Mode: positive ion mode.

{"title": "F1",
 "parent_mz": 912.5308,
 "data": {"109.0278": [48, "C6H5O2+"], "127.0388": [63, "C6H7O3+"], "169.0490": [100, "C8H9O4+"], "170.0528": 15, "229.0734": [67, "C13H11NO3+•"], "271.0820": [10, "C12H15O7+"], "289.0928": [77, "C12H17O8+"], "290.0936": 22, "439.3564": [16, "C30H47O2+"], "457.3706": [13, "C33H47N+•"]}}
Best ion formula, uncertain: C47H78NO16+. Observed at 6.2 min.

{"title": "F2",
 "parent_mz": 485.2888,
 "data": {"85.1001": 5, "98.9855": 4, "155.0089": 16, "173.0176": 9, "313.2740": [100, "C19H37O3+"], "314.2772": 32, "315.2802": 4, "419.1854": 4}}
Tentatively the lipid LPG 16:0 (C22H45O9P, [M+H]+). A better scan would help confirm this. Observed at 7.0 min.

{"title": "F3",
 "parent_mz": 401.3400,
 "data": {"107.0869": 5, "159.1174": [7, "C12H15+"], "161.1348": 6, "283.2631": [100, "C18H35O2+"], "284.2669": 15, "311.2947": [11, "C20H39O2+ loss of C7H6"], "365.3146": 5, "399.3226": 5}}
Best ion formula, uncertain: C27H45O2+. Observed at 6.8 min.
Chance of each structure for C27H44O2 [M+H]+: 11% alfacalcidol, C=C1C(=CC=C2CCCC3(C)C2CCC3C(C)CCCC(C)C)CC(O)CC1O; 5% CC(=O)OC1CCC2(C)C(=CCC3C2CCC2(C)C(C(C)CC(C)C)CCC32)C1; 84% other

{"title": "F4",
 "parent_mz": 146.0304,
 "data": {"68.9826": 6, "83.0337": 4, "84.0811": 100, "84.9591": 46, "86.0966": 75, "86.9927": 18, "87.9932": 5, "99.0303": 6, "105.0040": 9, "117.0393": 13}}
No confident match or formula. Observed at 0.2 min.

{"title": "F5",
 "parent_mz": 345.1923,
 "data": {"70.0662": 12, "84.0812": [29, "C5H10N+"], "86.0983": 21, "129.1027": [29, "C6H13N2O+"], "136.0750": [100, "C8H10NO+"], "147.1134": [12, "C6H15N2O2+"], "204.1326": 19, "226.1229": [17, "C15H16NO+"], "227.1142": [25, "C9H15N4O3+"], "287.1817": 23}}
Best ion formula, uncertain: C18H25N4O3+. This ion alone may not settle the call. Observed at 2.8 min.

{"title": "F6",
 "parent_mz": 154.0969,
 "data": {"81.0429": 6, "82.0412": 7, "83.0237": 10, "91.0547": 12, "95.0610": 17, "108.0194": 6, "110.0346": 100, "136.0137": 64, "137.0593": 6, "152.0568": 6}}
Low-mass fragments fit 110.0346 C4H4N3O+, 95.0610 C5H7N2+, 83.0237 C3H3N2O+. Observed at 0.3 min.

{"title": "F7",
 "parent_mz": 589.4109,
 "data": {"135.1165": [16, "C10H15+"], "149.1336": [14, "C11H17+"], "199.1487": [14, "C15H19+"], "201.1646": [23, "C15H21+"], "219.1756": [14, "C15H23O+"], "245.1912": [23, "C17H25O+"], "421.3467": [100, "C30H45O+"], "422.3522": 42, "439.3569": [49, "C30H47O2+"], "440.3610": 15}}
C35H57O7+; most likely C35H56O7 as [M+H]+. No structure assigned. Observed at 5.6 min.

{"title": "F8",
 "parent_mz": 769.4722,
 "data": {"133.0508": 19, "201.1639": [19, "C15H21+"], "203.1810": 22, "207.1749": [32, "C14H23O+"], "233.1905": [18, "C16H25O+"], "421.3466": [61, "C30H45O+"], "439.3572": [100, "C30H47O2+"], "440.3633": 36, "457.3705": 64, "458.3702": 24}}
C41H69O13+; most likely C41H68O13 as [M+H]+. No structure assigned. Class: Prenol lipids. Observed at 5.2 min.

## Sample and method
Organism or sample type: Acinonyx jubatus
MS platform: maXis
Study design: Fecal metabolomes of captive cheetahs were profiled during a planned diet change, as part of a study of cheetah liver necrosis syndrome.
Treatment: diet transition phase 2
Extract: 50% methanol
Material: feces
Method: C18 UHPLC, maXis Q-TOF, positive mode
Project: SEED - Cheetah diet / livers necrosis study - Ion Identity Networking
